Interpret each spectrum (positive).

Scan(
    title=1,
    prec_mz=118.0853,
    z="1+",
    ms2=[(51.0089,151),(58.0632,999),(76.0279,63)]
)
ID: Tentative composition C5H12NO2+. Some main peaks are unassigned, so the spectrum may be mixed. Observed at 14 s.

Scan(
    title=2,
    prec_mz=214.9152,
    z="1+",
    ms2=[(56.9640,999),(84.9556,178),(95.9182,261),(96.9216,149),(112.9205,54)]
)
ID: Likely inorganic or metal-containing ion. Observed at 18 s.

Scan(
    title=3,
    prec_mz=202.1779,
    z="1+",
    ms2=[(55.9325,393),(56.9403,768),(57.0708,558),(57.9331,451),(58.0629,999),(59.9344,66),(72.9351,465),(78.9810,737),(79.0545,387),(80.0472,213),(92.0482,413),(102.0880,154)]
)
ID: Tentative composition C11H24NO2+. This scan alone may not settle the call. Some main peaks are unassigned, so the spectrum may be mixed. Observed at 29 s.

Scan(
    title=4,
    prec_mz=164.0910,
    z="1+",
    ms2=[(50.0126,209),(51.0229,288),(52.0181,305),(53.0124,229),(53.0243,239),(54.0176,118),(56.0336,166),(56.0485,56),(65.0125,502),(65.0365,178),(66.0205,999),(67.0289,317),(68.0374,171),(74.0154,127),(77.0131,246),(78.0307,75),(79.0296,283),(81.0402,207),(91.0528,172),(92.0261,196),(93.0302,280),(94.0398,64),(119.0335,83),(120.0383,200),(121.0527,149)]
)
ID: [M+H]+ of C7H9N5, probably 6-dimethylaminopurine, CN(C)c1ncnc2nc[nH]c12. Observed at 31 s.
Ranked candidates for C7H9N5 [M+H]+: 6-dimethylaminopurine, CN(C)c1ncnc2nc[nH]c12 84% | something else 16%
Peak formulas, by exact mass: 51.0229 = C4H3+ (loss of C3H7N5) | 52.0181 = C3H2N+ (loss of C4H8N4) | 53.0124 = C2HN2+ (loss of C5H9N3) | 56.0485 = C3H6N+ (loss of C4H4N4) | 65.0125 = C3HN2+ (loss of C4H9N3) | 67.0289 = C3H3N2+ (loss of C4H7N3) | 77.0131 = C4HN2+ (loss of C3H9N3) | 79.0296 = C4H3N2+ (loss of C3H7N3) | 94.0398 = C4H4N3+ (loss of C3H6N2) | 119.0335 = C5H3N4+ (loss of C2H7N)

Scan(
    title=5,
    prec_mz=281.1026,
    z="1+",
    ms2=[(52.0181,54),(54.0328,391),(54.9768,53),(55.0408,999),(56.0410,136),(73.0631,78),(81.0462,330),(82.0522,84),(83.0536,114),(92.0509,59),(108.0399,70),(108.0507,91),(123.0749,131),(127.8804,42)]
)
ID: Tentatively Quinoline, c1ccc2ncccc2c1 (C9H7N, [2M+Na]+). This ion alone may not settle the call. Observed at 35 s.
Peak formulas, by exact mass: 52.0181 = C3H2N+

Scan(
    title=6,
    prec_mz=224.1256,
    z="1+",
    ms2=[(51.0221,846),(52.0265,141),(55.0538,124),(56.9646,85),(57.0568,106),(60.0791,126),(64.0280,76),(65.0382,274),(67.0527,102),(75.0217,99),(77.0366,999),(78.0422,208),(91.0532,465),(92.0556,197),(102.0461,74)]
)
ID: Tentative composition C12H18NO3+. This scan alone may not settle the call. Observed at 35 s.
Peak formulas, by exact mass: 51.0221 = C4H3+ (loss of C8H15NO3) | 55.0538 = C4H7+ (loss of C8H11NO3) | 60.0791 = C3H10N+ (loss of C9H8O3) | 65.0382 = C5H5+ (loss of C7H13NO3) | 67.0527 = C5H7+ (loss of C7H11NO3) | 91.0532 = C7H7+ (loss of C5H11NO3)

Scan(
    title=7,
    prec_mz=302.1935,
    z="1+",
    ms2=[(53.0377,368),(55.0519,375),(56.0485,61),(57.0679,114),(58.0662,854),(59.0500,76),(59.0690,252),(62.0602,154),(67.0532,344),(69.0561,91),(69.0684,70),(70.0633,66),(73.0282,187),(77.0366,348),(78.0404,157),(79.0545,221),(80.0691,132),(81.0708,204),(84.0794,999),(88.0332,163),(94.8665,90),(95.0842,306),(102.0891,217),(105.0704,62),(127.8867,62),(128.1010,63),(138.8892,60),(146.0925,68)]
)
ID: Ion C15H28NO5+, likely [M+H]+ of C15H27NO5; structure open. Observed at 39 s.
Ranked candidates for C15H27NO5 [M+H]+: CC1(C)CC(OC(=O)CCC(=O)O)CC(C)(C)N1CCO 11% | CC1(C)CC(O)CC(C)(C)N1CCOC(=O)CCC(=O)O 4% | something else 85%
Peak formulas, by exact mass: 53.0377 = C4H5+ | 56.0485 = C3H6N+ | 58.0662 = C3H8N+ | 59.0500 = C3H7O+ | 62.0602 = C2H8NO+ | 67.0532 = C5H7+ | 69.0684 = C5H9+ | 70.0633 = C4H8N+ | 73.0282 = C3H5O2+ | 79.0545 = C6H7+ | 81.0708 = C6H9+ | 84.0794 = C5H10N+ | 95.0842 = C7H11+ | 105.0704 = C8H9+ (loss of C7H19NO5)

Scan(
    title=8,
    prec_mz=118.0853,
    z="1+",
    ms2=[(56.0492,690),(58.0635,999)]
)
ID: The ion is C5H12NO2+. Observed at 44 s.
Peak formulas, by exact mass: 56.0492 = C3H6N+ (loss of C2H6O2) | 58.0635 = C3H8N+ (loss of C2H4O2)

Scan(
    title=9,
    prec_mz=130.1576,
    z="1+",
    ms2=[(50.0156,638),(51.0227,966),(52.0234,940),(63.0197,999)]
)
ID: Tentative composition C8H20N+. This scan alone may not settle the call. Some main peaks are unassigned, so the spectrum may be mixed. Observed at 46 s.

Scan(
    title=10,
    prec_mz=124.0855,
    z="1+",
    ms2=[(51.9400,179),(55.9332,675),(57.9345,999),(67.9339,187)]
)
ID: Likely inorganic or metal-containing ion. This scan alone may not settle the call. Observed at 53 s.

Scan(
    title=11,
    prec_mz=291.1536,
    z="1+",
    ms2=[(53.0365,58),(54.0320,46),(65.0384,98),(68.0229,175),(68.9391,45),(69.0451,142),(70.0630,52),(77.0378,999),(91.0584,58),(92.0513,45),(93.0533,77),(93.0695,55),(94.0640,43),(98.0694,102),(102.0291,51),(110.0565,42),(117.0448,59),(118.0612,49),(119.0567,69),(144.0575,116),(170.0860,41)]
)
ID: Small ions: 93.0533 C3H9O3+, 69.0451 C3H5N2+, 68.0229 C2H2N3+. No formula scored well. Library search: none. Observed at 60 s.

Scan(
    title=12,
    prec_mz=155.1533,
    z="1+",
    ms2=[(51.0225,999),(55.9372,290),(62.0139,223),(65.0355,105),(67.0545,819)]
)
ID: Ion C9H19N2+, likely [M+H]+ of C9H18N2; structure open. Observed at 60 s.
Ranked candidates for C9H18N2 [M+H]+: non-4-yne-1,7-diamine, CCC(N)CC#CCCCN 15% | 4,5-dipropyl-4,5-dihydro-1H-imidazole, CCCC1N=CNC1CCC 4% | something else 81%
Peak formulas, by exact mass: 51.0225 = C4H3+ (loss of C5H16N2) | 67.0545 = C5H7+ (loss of C4H12N2)

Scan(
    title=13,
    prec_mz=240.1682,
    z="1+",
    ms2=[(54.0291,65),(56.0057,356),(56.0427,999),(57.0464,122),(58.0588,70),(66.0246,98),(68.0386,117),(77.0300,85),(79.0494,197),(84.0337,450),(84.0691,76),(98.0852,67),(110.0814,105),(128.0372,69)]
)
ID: Tentative composition C12H22N3O2+. This scan alone may not settle the call. Some main peaks are unassigned, so the spectrum may be mixed. Observed at 63 s.

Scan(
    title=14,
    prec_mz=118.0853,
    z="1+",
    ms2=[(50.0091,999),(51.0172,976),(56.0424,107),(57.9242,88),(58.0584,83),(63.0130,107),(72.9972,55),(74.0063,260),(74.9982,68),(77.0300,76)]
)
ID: Tentative composition C5H12NO2+. This scan alone may not settle the call. Some main peaks are unassigned, so the spectrum may be mixed. Observed at 63 s.

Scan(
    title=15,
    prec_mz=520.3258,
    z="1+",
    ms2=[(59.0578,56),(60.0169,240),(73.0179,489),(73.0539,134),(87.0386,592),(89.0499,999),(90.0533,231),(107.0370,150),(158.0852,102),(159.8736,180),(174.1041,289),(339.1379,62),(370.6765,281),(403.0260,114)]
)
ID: Tentative composition C22H50NO12+. This scan alone may not settle the call. Some main peaks are unassigned, so the spectrum may be mixed. Observed at 64 s.

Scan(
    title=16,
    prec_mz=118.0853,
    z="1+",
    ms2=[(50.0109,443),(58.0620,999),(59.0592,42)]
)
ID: Tentative composition C5H12NO2+. Some main peaks are unassigned, so the spectrum may be mixed. Observed at 69 s.

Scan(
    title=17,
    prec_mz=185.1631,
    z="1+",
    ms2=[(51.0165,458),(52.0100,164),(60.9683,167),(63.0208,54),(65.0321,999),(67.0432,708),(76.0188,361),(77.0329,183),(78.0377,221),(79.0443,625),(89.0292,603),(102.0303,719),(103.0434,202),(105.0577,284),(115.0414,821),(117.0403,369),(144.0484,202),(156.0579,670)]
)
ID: Tentative composition C10H21N2O+. This scan alone may not settle the call. Some main peaks are unassigned, so the spectrum may be mixed. Observed at 71 s.

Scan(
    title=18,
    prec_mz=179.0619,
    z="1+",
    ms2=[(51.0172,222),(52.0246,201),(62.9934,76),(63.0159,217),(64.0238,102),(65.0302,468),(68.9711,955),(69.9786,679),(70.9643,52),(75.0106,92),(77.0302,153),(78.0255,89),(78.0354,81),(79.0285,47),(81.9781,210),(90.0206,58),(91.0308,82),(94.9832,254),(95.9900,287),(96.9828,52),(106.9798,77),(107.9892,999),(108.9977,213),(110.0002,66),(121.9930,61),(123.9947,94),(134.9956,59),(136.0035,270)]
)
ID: Tentative composition C9H11N2S+. This scan alone may not settle the call. Some main peaks are unassigned, so the spectrum may be mixed. Observed at 73 s.

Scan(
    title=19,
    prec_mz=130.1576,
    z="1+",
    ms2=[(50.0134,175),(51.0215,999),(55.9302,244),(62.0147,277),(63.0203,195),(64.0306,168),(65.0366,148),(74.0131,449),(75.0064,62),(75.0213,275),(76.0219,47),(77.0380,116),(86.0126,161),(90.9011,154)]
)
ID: Tentative composition C8H20N+. This scan alone may not settle the call. Some main peaks are unassigned, so the spectrum may be mixed. Observed at 78 s.

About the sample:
Organism or sample type: Antarctic bacteria
Instrument: Agilent QTOF
Run details: medium: ES; treatment: sodium nitroprusside (SNP)
Title: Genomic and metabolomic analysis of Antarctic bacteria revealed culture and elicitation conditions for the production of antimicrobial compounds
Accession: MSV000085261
